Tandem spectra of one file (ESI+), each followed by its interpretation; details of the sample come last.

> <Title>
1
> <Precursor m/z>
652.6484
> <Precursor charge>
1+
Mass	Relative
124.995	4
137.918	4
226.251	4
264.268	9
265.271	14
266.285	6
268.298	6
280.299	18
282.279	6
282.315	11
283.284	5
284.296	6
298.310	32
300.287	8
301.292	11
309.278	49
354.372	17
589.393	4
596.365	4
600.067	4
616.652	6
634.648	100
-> Tentative composition C42H84NO3+. What was isolated is the M+2 isotope of that ion. (p = 0.57). RT 25.3 min.

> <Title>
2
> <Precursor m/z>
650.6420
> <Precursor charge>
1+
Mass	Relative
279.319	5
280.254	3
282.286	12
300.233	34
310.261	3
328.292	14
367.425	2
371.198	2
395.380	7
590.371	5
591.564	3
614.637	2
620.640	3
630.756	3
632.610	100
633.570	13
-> Tentative composition C42H84NO3+. (p = 0.57). RT 25.4 min.

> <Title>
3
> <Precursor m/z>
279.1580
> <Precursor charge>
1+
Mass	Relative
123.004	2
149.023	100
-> Ion C16H23O4+, likely [M+H]+ of C16H22O4; structure open. Likely class: Benzene and substituted derivatives. A better scan would help confirm this. (p = 0.73). RT 25.5 min.
Possible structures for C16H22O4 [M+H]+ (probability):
25% Dibutyl phthalate, CCCCOC(=O)c1ccccc1C(=O)OCCCC
6% Diisobutyl phthalate, CC(C)COC(=O)c1ccccc1C(=O)OCC(C)C
6% Octyl hydrogen phthalate, CCCCCCCCOC(=O)c1ccccc1C(=O)O
63% other

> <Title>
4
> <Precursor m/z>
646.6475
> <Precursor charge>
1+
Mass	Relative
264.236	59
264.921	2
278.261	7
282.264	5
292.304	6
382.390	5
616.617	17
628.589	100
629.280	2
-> Tentative composition C43H84NO2+. A better scan would help confirm this. Much of the strong signal is not assigned to this ion. RT 25.6 min.

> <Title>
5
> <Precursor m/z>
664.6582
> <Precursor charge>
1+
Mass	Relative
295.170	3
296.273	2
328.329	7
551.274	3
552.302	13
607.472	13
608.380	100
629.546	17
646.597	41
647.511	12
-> Tentative composition C43H86NO3+. A better scan would help confirm this. Much of the strong signal is not assigned to this ion. RT 25.6 min.

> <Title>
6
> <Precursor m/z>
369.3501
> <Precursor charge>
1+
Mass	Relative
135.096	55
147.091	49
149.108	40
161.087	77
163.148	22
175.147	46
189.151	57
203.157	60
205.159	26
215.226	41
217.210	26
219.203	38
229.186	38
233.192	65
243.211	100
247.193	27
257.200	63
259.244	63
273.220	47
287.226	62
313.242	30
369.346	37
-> Tentative composition C27H45+. Much of the strong signal is not assigned to this ion. RT 25.7 min.

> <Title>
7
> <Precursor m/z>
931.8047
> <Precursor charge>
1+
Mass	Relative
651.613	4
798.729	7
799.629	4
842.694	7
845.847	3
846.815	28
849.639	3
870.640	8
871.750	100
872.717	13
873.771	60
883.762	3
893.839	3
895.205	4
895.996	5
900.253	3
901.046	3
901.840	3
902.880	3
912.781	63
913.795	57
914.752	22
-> Mass differences fit H2O to 913.795. Tentative composition C57H107N2O7+. This ion alone may not settle the call. (p = 0.73). RT 25.8 min.

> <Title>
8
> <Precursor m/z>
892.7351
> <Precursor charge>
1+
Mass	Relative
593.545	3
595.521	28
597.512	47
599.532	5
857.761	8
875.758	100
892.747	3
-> Tentative composition C57H98NO6+. A better scan would help confirm this. Much of the strong signal is not assigned to this ion. RT 25.9 min.

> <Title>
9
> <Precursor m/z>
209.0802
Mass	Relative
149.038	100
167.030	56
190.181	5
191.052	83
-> Tentative composition C11H13O4+. A better scan would help confirm this. Much of the strong signal is not assigned to this ion. RT 26.0 min.

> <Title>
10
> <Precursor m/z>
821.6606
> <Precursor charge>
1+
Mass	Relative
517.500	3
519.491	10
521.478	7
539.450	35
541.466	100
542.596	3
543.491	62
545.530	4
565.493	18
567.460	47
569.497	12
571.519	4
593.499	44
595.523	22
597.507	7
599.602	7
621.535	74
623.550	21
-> Tentative composition C51H90NaO6+. A better scan would help confirm this. RT 26.2 min.

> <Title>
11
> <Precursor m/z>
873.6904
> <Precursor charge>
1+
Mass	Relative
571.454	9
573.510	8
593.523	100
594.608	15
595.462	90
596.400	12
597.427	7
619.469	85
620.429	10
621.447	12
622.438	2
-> Tentative composition C55H94NaO6+. RT 26.3 min.

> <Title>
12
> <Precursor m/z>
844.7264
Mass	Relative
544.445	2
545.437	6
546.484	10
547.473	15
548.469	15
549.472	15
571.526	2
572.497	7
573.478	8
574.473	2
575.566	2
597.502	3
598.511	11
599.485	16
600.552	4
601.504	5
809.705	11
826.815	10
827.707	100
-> Tentative composition C53H96NO6+. What was isolated is the M+2 isotope of that ion. RT 26.3 min.

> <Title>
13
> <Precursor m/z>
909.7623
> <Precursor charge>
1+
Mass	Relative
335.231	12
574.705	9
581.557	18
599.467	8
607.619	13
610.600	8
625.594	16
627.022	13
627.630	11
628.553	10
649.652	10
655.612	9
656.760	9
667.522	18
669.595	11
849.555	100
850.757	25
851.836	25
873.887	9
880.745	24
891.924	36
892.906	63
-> Tentative composition C57H101N2O6+. This ion alone may not settle the call. RT 26.3 min.

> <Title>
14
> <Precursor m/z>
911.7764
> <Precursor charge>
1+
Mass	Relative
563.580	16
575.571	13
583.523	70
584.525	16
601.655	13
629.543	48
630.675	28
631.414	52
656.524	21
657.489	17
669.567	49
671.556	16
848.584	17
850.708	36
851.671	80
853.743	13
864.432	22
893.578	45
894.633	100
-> The ion is C57H103N2O6+. This ion alone may not settle the call. RT 26.7 min.

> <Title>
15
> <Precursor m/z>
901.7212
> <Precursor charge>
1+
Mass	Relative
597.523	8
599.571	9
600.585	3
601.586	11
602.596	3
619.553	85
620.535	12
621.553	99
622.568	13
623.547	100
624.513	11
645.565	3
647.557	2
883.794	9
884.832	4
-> The ion is C57H98NaO6+. A better scan would help confirm this. RT 26.9 min.

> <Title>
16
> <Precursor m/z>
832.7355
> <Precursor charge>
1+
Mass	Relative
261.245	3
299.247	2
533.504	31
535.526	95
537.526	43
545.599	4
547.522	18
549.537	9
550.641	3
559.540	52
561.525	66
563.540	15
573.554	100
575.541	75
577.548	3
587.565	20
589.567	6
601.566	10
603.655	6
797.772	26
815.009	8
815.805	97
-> Tentative composition C52H98NO6+. RT 27.0 min.

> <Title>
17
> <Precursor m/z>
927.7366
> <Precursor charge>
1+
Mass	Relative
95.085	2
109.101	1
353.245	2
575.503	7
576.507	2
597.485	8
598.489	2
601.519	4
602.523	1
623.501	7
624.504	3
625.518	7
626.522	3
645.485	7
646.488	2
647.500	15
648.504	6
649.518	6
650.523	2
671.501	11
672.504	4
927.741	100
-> Peaks explained: 671.501 C43H68NaO4+, 625.518 C41H69O4+. Tentative composition C59H100NaO6+. RT 27.1 min.

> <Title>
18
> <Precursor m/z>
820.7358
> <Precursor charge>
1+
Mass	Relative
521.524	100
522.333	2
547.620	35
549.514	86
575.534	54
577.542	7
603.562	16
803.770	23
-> The ion is C51H98NO6+. A better scan would help confirm this. RT 27.1 min.

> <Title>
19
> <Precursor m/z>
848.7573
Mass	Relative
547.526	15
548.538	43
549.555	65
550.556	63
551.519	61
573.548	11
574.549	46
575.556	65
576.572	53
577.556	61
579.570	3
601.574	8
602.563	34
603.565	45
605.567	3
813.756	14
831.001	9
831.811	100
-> Tentative composition C53H100NO6+. What was isolated is the M+2 isotope of that ion. RT 27.1 min.

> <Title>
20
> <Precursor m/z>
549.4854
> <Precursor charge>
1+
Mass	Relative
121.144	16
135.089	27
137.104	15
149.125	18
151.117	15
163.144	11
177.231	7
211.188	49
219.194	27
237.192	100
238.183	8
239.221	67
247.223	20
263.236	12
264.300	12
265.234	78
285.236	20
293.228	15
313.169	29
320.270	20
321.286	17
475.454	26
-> The ion is C35H65O4+. A better scan would help confirm this. RT 27.2 min.

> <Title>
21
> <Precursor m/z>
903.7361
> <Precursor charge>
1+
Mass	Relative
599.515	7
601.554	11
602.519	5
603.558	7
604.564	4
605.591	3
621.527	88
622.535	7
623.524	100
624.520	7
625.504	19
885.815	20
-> The ion is C57H100NaO6+. A better scan would help confirm this. RT 27.3 min.

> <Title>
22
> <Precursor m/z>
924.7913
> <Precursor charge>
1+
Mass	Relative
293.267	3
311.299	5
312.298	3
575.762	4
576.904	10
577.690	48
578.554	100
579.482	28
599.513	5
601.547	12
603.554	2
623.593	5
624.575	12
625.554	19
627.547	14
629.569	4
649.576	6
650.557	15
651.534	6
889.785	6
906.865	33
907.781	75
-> Tentative composition C59H104NO6+. What was isolated is the M+2 isotope of that ion. RT 27.3 min.

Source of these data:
Organism: Homo sapiens
MS platform: LTQ Velos ETD
Study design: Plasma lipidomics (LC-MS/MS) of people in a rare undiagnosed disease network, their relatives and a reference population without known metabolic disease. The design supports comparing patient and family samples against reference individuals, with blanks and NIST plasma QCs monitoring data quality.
Material: blood plasma
Method: LC-MS/MS lipidomics positive mode
Clinical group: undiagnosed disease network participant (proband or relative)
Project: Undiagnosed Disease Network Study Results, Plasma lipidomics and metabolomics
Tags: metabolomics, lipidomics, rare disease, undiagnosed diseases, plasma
